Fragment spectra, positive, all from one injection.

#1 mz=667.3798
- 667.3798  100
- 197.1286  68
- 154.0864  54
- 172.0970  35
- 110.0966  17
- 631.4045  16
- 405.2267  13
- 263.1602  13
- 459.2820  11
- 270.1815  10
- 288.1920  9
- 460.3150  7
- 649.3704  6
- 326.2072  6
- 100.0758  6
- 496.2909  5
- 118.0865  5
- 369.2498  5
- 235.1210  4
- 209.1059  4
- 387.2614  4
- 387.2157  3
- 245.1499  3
Neutral losses: HCl to 631.4045. Low-mass fragments fit 172.0970 C8H14NO3+, 154.0864 C8H12NO2+, 118.0865 C5H12NO2+, 110.0966 C7H12N+, 100.0758 C5H10NO+. Elutes at 63 s.

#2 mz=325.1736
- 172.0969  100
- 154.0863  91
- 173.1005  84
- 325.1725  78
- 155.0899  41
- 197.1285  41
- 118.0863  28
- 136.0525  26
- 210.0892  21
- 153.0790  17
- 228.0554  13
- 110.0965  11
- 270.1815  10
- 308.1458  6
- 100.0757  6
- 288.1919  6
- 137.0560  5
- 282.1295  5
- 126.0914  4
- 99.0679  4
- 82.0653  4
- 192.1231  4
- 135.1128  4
Low-mass fragments fit 172.0969 C8H14NO3+, 154.0863 C8H12NO2+, 118.0863 C5H12NO2+, 110.0965 C7H12N+, 100.0757 C5H10NO+. Elutes at 66 s.

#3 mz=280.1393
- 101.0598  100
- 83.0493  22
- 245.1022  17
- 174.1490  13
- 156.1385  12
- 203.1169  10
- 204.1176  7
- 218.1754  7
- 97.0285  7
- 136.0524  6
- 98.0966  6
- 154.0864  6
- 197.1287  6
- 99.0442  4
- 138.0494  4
Tentative composition C11H22NO7+. Elutes at 67 s.
Annotated peaks: 83.0493 C5H7O+ | 97.0285 C5H5O2+ | 98.0966 C6H12N+ | 99.0442 C5H7O2+ | 101.0598 C5H9O2+ | 154.0864 C8H12NO2+ | 156.1385 C9H18NO+ | 174.1490 C9H20NO2+ | 245.1022 C11H17O6+ loss of H2O + NH3
Ranked candidates for C11H18O7 [M+NH4]+: CC=C(OC1OC(CO)C(O)C(O)C1O)C(C)=O, p=0.05 | CCC=CC(=O)OC1OC(CO)C(O)C(O)C1O (in silico), p=0.05 | none of these, p=0.90

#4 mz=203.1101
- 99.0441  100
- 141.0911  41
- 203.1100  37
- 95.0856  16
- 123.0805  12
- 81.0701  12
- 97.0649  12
Tentative composition C10H19O2S+. Elutes at 63 s.
Annotated peaks: 81.0701 C6H9+ | 95.0856 C7H11+ | 97.0649 C6H9O+ | 99.0441 C5H7O2+ | 141.0911 C8H13O2+ loss of C2H6S | 203.1100 precursor

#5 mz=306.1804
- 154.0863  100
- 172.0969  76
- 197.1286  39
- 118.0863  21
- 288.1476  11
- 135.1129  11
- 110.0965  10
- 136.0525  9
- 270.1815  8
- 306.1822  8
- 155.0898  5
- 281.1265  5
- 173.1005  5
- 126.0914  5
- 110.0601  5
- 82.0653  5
Low-mass fragments fit 172.0969 C8H14NO3+, 154.0863 C8H12NO2+, 135.1129 C5H15N2O2+, 118.0863 C5H12NO2+, 110.0965 C7H12N+. Tentative formulas, best first: C16H24N3O3+ 0.08. Elutes at 56 s.

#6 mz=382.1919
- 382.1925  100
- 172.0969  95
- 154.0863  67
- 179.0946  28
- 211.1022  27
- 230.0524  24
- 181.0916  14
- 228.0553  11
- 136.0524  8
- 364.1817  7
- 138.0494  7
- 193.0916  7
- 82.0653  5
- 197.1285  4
Low-mass fragments fit 172.0969 C8H14NO3+, 154.0863 C8H12NO2+, 82.0653 C5H8N+. Elutes at 60 s.

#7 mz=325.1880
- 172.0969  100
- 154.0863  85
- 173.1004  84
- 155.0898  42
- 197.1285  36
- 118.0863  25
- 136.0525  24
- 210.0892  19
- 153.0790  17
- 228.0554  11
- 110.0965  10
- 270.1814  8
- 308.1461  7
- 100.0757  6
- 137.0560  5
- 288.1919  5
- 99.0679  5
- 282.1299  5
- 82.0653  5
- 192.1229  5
Low-mass fragments fit 172.0969 C8H14NO3+, 154.0863 C8H12NO2+, 118.0863 C5H12NO2+, 110.0965 C7H12N+, 100.0757 C5H10NO+. Elutes at 66 s.

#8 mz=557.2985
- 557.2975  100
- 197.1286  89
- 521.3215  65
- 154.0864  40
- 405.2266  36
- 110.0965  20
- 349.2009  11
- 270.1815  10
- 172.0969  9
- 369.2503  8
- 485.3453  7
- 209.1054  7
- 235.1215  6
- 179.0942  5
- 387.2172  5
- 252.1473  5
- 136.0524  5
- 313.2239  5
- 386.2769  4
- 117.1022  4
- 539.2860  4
Neutral losses: HCl to 521.3215. Low-mass fragments fit 172.0969 C8H14NO3+, 154.0864 C8H12NO2+, 110.0965 C7H12N+. Tentative formulas, best first: C28H46ClN2O7+ 0.08. Elutes at 62 s.

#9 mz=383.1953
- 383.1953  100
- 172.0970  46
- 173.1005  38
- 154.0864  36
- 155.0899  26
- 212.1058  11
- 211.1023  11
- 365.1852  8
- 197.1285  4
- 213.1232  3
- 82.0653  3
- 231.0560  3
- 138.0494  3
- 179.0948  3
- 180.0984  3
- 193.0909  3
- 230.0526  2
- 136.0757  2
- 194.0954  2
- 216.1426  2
Neutral losses: H2O to 365.1852. Low-mass fragments fit 172.0970 C8H14NO3+, 154.0864 C8H12NO2+, 82.0653 C5H8N+. Elutes at 61 s.

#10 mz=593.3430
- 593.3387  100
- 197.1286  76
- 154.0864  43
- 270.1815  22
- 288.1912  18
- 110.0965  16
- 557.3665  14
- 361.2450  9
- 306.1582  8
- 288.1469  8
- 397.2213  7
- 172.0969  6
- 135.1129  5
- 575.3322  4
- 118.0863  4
Neutral losses: HCl to 557.3665. Low-mass fragments fit 172.0969 C8H14NO3+, 154.0864 C8H12NO2+, 135.1129 C5H15N2O2+, 110.0965 C7H12N+. Tentative formulas, best first: C25H50N6O8P+ 0.16. Elutes at 59 s.

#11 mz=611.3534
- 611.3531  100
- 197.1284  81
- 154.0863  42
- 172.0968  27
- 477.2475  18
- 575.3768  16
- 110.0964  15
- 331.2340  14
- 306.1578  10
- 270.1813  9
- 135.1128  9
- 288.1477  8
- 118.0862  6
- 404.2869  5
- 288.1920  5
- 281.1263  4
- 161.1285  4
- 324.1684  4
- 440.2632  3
Neutral losses: HCl to 575.3768. Low-mass fragments fit 172.0968 C8H14NO3+, 154.0863 C8H12NO2+, 135.1128 C5H15N2O2+, 118.0862 C5H12NO2+, 110.0964 C7H12N+. Elutes at 56 s.

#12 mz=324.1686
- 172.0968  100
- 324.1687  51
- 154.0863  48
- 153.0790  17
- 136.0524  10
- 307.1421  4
Low-mass fragments fit 172.0968 C8H14NO3+, 154.0863 C8H12NO2+. Tentative formulas, best first: C13H27ClN3O4+ 0.18. Elutes at 67 s.

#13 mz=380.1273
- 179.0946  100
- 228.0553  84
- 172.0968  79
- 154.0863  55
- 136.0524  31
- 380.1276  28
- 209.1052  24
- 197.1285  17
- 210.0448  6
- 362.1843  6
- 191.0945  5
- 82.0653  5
Tentative formulas, best first: C17H22N3O5S+ 0.72. If right, neutral C17H21N3O5S, [M+H]+. Under C17H22N3O5S+: peaks explained: 197.1285 C10H17N2O2+, 172.0968 C8H14NO3+, 154.0863 C8H12NO2+, 82.0653 C5H8N+. Elutes at 59 s.

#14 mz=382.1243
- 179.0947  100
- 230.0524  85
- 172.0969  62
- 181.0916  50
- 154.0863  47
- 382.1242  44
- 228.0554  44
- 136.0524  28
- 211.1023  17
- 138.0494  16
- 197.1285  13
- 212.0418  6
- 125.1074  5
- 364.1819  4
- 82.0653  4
Low-mass fragments fit 172.0969 C8H14NO3+, 154.0863 C8H12NO2+. Elutes at 59 s.

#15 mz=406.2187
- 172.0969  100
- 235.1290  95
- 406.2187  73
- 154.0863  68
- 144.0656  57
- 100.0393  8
Tentative formulas, best first: C17H32N3O8+ 0.88. If right, neutral C17H31N3O8, [M+H]+. Under C17H32N3O8+: peaks explained: 235.1290 C9H19N2O5+, 172.0969 C8H14NO3+, 154.0863 C8H12NO2+, 144.0656 C6H10NO3+, 100.0393 C4H6NO2+. Elutes at 58 s.

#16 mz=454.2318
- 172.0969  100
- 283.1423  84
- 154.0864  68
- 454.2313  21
Low-mass fragments fit 172.0969 C8H14NO3+, 154.0864 C8H12NO2+. Tentative formulas, best first: C20H37KN3O6+ 0.10. Elutes at 61 s.

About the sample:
Source given for the study: environmental samples
Acquired on: Q Exactive
Preparation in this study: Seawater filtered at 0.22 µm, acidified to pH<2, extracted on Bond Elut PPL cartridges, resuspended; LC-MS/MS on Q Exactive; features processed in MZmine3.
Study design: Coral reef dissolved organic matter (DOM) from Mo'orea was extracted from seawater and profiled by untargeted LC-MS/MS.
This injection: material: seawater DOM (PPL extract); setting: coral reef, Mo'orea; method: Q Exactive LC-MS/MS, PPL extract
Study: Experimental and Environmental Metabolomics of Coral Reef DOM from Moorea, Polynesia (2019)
